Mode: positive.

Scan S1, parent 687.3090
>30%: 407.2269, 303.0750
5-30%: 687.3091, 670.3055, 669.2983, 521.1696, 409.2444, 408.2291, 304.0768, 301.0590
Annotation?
Candidate ion formulas, none certain: C40H44N2NaO7+ 0.15. Losses from the precursor: H2O to 669.2983. RT = 78 s

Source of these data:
Organism: Bacillus velezensis
Instrument: Xevo G2 Q-Tof
Preparation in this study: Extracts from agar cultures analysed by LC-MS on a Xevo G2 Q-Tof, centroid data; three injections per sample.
Run details: medium: PDA; treatment: monoculture (no co-culture partner)
Title: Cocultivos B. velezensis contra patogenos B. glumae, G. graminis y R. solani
Keywords: coculture
